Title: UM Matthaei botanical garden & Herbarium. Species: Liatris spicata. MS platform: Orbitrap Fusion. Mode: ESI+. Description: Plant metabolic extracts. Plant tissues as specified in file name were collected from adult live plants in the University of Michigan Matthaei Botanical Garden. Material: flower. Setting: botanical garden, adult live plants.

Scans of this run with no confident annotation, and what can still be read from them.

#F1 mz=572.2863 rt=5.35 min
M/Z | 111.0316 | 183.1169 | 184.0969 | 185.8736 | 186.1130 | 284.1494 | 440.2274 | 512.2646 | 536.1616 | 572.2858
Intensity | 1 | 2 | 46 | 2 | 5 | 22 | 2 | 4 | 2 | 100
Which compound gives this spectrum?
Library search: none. Candidate ion formulas, none certain: C31H42NO9+, score 0.53. Assuming C31H42NO9+: fragment formulas: 512.2646 C29H38NO7+, 284.1494 C14H22NO5+, 186.1130 C9H16NO3+, 184.0969 C9H14NO3+, 183.1169 C14H15+.

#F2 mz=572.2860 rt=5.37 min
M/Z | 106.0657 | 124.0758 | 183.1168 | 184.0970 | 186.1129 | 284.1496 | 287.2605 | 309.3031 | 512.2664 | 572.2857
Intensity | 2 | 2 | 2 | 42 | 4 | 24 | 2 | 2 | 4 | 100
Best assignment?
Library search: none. Candidate ion formulas, none certain: C31H42NO9+, score 0.66. Assuming C31H42NO9+: assigned ions: 512.2664 C29H38NO7+, 284.1496 C14H22NO5+, 186.1129 C9H16NO3+, 184.0970 C9H14NO3+, 183.1168 C14H15+. Neutral losses: C2H4O2 to 512.2664.

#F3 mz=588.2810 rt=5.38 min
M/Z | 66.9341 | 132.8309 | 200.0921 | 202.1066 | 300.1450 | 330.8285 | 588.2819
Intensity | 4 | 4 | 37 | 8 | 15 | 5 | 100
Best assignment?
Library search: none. Candidate ion formulas, none certain: C31H42NO10+, score 0.34.

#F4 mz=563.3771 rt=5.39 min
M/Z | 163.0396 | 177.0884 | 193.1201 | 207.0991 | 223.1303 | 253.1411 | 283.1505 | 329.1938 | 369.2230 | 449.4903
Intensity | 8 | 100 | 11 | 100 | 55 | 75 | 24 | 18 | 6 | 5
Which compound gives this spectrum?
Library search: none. Candidate ion formulas, none certain: C27H56NaO10+, score 0.54. If right, neutral C27H56O10, [M+Na]+. Assuming C27H56NaO10+: assigned ions: 329.1938 C15H30NaO6+, 163.0396 C9H7O3+.

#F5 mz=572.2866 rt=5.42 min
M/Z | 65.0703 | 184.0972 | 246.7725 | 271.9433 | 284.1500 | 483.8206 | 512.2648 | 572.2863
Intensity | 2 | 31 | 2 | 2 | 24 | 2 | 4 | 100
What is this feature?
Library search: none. Candidate ion formulas, none certain: C31H42NO9+, score 0.30. Neutral losses: C2H4O2 to 512.2648.

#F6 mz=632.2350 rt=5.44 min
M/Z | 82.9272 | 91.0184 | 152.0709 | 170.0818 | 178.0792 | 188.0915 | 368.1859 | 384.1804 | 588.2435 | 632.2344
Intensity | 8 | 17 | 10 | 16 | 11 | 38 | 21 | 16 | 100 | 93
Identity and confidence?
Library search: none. Candidate ion formulas, none certain: C31H38NO13+, score 0.51. Assuming C31H38NO13+: assigned ions: 588.2435 C30H38NO11+, 384.1804 C22H26NO5+, 368.1859 C22H26NO4+, 188.0915 C8H14NO4+, 170.0818 C8H12NO3+, 152.0709 C8H10NO2+.

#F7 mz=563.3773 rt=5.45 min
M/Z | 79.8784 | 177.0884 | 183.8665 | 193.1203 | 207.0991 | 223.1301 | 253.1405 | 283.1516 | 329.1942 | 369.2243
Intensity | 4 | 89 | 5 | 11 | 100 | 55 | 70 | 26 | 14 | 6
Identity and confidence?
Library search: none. Candidate ion formulas, none certain: C27H56NaO10+, score 0.34.

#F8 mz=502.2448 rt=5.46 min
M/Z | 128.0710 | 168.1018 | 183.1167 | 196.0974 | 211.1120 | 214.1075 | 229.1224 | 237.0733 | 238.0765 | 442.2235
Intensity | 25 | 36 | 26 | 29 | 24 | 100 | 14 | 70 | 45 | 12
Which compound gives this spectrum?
Ion C27H36NO8+, likely [M+H]+ of C27H35NO8; structure open. Likely class: Prenol lipids. This scan alone may not settle the call.
Annotated peaks: 442.2235 = C25H32NO6+ (C2H4O2 lost); 229.1224 = C15H17O2+; 214.1075 = C10H16NO4+; 211.1120 = C15H15O+; 196.0974 = C10H14NO3+; 183.1167 = C14H15+; 168.1018 = C9H14NO2+; 128.0710 = C6H10NO2+

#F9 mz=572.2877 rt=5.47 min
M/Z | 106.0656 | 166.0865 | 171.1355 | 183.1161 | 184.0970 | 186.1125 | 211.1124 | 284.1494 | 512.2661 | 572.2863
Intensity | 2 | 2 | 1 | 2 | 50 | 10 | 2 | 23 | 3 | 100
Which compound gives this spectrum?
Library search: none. Candidate ion formulas, none certain: C31H42NO9+, score 0.15.

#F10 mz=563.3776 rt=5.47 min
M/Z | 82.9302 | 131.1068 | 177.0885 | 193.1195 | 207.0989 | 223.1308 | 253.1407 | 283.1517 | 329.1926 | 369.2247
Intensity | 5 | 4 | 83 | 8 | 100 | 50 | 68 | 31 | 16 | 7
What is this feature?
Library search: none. Candidate ion formulas, none certain: C27H56NaO10+, score 0.26.

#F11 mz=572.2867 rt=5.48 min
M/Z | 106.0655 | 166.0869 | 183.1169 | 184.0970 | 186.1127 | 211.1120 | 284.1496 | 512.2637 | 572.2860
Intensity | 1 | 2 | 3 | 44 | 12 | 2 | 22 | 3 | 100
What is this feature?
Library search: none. Candidate ion formulas, none certain: C31H42NO9+, score 0.44; C26H47NNaO9S+, score 0.09.

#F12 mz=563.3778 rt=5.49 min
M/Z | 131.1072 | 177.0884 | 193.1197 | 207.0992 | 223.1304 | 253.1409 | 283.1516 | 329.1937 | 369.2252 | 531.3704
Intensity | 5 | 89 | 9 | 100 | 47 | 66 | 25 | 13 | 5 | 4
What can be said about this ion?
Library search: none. Candidate ion formulas, none certain: C27H56NaO10+, score 0.13.

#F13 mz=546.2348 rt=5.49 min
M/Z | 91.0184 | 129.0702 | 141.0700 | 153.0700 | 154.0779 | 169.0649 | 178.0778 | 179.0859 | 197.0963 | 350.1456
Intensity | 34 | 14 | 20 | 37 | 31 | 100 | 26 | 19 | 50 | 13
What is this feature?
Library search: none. Candidate ion formulas, none certain: C28H36NO10+, score 0.36. Fragments with one fitting formula: 141.0700 C11H9+, 129.0702 C10H9+.

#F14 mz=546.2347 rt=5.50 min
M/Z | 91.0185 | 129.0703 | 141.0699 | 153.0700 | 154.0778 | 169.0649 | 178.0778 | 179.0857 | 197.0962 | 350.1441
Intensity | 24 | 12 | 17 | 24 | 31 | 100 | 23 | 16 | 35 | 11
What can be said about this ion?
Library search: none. Candidate ion formulas, none certain: C28H36NO10+, score 0.40. Fragments with one fitting formula: 141.0699 C11H9+, 129.0703 C10H9+.

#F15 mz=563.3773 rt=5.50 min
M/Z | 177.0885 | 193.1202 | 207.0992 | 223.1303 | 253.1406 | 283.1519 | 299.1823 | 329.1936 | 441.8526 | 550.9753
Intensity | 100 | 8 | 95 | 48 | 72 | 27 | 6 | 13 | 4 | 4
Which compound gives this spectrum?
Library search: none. Candidate ion formulas, none certain: C27H56NaO10+, score 0.57. If right, neutral C27H56O10, [M+Na]+. Assuming C27H56NaO10+: peaks explained: 329.1936 C15H30NaO6+, 299.1823 C14H28NaO5+.

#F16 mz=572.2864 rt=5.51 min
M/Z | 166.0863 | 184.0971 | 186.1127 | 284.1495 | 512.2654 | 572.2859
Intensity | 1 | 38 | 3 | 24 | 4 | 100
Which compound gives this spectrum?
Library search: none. Candidate ion formulas, none certain: C31H42NO9+, score 0.72. Assuming C31H42NO9+: fragment formulas: 512.2654 C29H38NO7+, 284.1495 C14H22NO5+, 186.1127 C9H16NO3+, 184.0971 C9H14NO3+. Neutral losses: C2H4O2 to 512.2654.

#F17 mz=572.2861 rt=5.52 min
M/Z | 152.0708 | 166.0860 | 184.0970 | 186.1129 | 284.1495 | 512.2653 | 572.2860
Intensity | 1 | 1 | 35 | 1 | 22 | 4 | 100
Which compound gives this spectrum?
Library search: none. Candidate ion formulas, none certain: C31H42NO9+, score 0.77. Assuming C31H42NO9+: peaks explained: 512.2653 C29H38NO7+, 284.1495 C14H22NO5+, 184.0970 C9H14NO3+. Neutral losses: C2H4O2 to 512.2653.

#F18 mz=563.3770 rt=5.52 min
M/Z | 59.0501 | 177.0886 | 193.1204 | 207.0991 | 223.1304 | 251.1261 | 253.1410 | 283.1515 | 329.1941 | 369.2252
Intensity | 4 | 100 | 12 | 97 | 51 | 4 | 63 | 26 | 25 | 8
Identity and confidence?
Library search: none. Candidate ion formulas, none certain: C27H56NaO10+, score 0.55. If right, neutral C27H56O10, [M+Na]+.

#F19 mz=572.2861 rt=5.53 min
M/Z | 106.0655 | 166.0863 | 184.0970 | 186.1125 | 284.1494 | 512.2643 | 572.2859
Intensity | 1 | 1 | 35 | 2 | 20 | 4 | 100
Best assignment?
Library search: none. Candidate ion formulas, none certain: C31H42NO9+, score 0.77. Assuming C31H42NO9+: fragment formulas: 512.2643 C29H38NO7+, 284.1494 C14H22NO5+, 186.1125 C9H16NO3+, 184.0970 C9H14NO3+. Neutral losses: C2H4O2 to 512.2643.

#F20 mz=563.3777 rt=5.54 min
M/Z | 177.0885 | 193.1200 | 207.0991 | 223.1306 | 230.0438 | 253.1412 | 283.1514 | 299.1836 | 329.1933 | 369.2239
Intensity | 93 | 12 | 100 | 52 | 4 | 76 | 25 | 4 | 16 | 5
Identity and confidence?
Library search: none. Candidate ion formulas, none certain: C27H56NaO10+, score 0.13.

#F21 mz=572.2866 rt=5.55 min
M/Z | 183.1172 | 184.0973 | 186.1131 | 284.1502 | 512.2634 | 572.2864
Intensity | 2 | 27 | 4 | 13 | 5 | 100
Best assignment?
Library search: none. Candidate ion formulas, none certain: C31H42NO9+, score 0.55. Assuming C31H42NO9+: peaks explained: 512.2634 C29H38NO7+, 284.1502 C14H22NO5+, 186.1131 C9H16NO3+, 184.0973 C9H14NO3+, 183.1172 C14H15+.

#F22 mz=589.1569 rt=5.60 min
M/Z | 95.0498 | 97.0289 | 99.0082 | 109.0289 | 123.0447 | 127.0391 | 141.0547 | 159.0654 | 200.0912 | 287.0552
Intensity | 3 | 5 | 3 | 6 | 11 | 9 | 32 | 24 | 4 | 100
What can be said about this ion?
Tentative composition C28H29O14+.
Annotated peaks: 287.0552 = C15H11O6+; 159.0654 = C7H11O4+; 141.0547 = C7H9O3+; 127.0391 = C6H7O3+; 123.0447 = C7H7O2+; 109.0289 = C6H5O2+; 97.0289 = C5H5O2+

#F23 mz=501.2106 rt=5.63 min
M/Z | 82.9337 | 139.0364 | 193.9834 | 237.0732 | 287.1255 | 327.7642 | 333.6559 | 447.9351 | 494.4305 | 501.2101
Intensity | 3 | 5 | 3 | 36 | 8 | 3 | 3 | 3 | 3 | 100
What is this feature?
Tentative composition C25H34NaO9+.
Annotated peaks: 501.2101 = C25H34NaO9+ (precursor); 287.1255 = C15H20NaO4+; 237.0732 = C10H14NaO5+; 139.0364 = C5H8NaO3+

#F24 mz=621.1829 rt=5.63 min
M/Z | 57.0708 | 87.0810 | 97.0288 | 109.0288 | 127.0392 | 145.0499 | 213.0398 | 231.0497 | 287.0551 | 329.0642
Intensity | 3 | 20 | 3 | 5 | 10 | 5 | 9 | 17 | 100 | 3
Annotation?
Tentative composition C29H33O15+.
Annotated peaks: 287.0551 = C15H11O6+; 231.0497 = C9H11O7+; 213.0398 = C9H9O6+; 145.0499 = C6H9O4+; 127.0392 = C6H7O3+; 109.0288 = C6H5O2+; 87.0810 = C5H11O+

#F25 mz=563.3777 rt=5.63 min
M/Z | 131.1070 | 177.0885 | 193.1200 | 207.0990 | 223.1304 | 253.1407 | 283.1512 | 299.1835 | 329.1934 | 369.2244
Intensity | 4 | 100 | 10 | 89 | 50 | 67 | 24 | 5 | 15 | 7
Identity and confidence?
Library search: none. Candidate ion formulas, none certain: C27H56NaO10+, score 0.12.

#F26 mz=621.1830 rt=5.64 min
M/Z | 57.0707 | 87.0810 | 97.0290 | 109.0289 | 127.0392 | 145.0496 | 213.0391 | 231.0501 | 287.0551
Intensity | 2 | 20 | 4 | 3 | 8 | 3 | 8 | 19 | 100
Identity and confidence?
Tentative composition C29H33O15+.
Annotated peaks: 287.0551 = C15H11O6+; 231.0501 = C9H11O7+; 213.0391 = C9H9O6+; 127.0392 = C6H7O3+; 87.0810 = C5H11O+

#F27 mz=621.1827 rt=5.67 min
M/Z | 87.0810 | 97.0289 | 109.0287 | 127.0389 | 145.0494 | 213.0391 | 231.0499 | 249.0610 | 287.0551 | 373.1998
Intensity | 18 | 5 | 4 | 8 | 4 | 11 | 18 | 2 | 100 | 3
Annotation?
Tentative composition C29H33O15+.
Annotated peaks: 287.0551 = C15H11O6+; 231.0499 = C9H11O7+; 213.0391 = C9H9O6+; 145.0494 = C6H9O4+; 127.0389 = C6H7O3+; 97.0289 = C5H5O2+; 87.0810 = C5H11O+

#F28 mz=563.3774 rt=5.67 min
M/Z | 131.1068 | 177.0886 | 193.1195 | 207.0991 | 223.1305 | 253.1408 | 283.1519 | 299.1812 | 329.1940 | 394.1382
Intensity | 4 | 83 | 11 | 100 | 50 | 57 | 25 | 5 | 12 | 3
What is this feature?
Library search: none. Candidate ion formulas, none certain: C27H56NaO10+, score 0.44.

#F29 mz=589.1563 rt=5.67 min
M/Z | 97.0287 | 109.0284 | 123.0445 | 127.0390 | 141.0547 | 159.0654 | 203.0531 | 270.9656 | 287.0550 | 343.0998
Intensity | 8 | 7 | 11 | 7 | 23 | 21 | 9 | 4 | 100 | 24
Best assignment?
Ion C28H29O14+, likely [M+H]+ of C28H28O14; structure open.
Annotated peaks: 287.0550 = C15H11O6+; 159.0654 = C7H11O4+; 141.0547 = C7H9O3+; 127.0390 = C6H7O3+; 123.0445 = C7H7O2+; 109.0284 = C6H5O2+; 97.0287 = C5H5O2+

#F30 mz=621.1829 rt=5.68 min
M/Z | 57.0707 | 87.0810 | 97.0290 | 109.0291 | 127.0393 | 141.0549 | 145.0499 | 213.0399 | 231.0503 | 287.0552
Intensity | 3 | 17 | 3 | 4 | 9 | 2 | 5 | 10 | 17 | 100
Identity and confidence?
Tentative composition C29H33O15+.
Annotated peaks: 287.0552 = C15H11O6+; 231.0503 = C9H11O7+; 213.0399 = C9H9O6+; 145.0499 = C6H9O4+; 127.0393 = C6H7O3+; 87.0810 = C5H11O+

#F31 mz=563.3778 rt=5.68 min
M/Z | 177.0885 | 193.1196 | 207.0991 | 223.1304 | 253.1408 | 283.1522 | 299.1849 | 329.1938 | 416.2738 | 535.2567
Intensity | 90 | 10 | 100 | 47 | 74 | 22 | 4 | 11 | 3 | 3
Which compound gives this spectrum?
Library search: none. Candidate ion formulas, none certain: C27H56NaO10+, score 0.26.

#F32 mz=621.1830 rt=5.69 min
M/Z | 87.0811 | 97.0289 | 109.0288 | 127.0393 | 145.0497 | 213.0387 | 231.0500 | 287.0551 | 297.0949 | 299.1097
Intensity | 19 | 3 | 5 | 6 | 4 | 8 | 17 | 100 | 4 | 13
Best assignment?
Tentative composition C29H33O15+.
Annotated peaks: 287.0551 = C15H11O6+; 231.0500 = C9H11O7+; 213.0387 = C9H9O6+; 145.0497 = C6H9O4+; 127.0393 = C6H7O3+; 109.0288 = C6H5O2+; 87.0811 = C5H11O+

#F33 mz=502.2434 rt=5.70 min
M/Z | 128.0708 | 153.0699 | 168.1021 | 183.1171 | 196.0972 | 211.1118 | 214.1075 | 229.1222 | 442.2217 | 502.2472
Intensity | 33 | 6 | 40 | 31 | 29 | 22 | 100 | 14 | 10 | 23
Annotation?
Ion C27H36NO8+, likely [M+H]+ of C27H35NO8; structure open. Likely class: Prenol lipids.
Annotated peaks: 502.2472 = C27H36NO8+ (precursor); 442.2217 = C25H32NO6+ (C2H4O2 lost); 229.1222 = C15H17O2+; 214.1075 = C10H16NO4+; 211.1118 = C15H15O+; 196.0972 = C10H14NO3+; 183.1171 = C14H15+; 168.1021 = C9H14NO2+; 153.0699 = C12H9+; 128.0708 = C6H10NO2+

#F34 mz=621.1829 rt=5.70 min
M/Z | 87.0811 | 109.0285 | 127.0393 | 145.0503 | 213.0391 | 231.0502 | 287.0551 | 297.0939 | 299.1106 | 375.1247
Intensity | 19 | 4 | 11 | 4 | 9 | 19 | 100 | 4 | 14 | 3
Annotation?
Tentative composition C29H33O15+.
Annotated peaks: 287.0551 = C15H11O6+; 231.0502 = C9H11O7+; 213.0391 = C9H9O6+; 145.0503 = C6H9O4+; 127.0393 = C6H7O3+; 109.0285 = C6H5O2+; 87.0811 = C5H11O+
